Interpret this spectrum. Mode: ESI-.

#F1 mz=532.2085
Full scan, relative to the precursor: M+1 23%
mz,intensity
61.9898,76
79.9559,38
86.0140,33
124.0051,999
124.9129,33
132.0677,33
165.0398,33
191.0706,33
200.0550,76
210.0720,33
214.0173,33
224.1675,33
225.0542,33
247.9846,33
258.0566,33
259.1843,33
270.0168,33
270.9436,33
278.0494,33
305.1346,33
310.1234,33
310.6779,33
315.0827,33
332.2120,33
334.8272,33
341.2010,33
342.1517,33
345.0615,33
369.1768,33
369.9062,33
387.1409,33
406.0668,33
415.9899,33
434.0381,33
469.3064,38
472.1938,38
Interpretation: Candidate ion formulas, none certain: C27H35NO8P- (68% of fragment height). Observed at 4.9 min.

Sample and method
Sample origin: Haliotis discus hannai
Mass spectrometer: ABI Sciex 5600 TripleTOF
Method: negative ion mode, HILIC
Acclimation: 30 °C for 62 days
Treatment: 31 °C acute heat for 3 hours
Material: hepatopancreas
This injection: heat exposure: group H exposure to 31°C for 3hours; chromatography: HILIC; Acquity UPLC BEH Amide (100 x 2.1mm, 1.7µm)
Project: Metabolomics Adaptation of Juvenile Pacific Abalone Haliotis discus hannai to Heat Stress
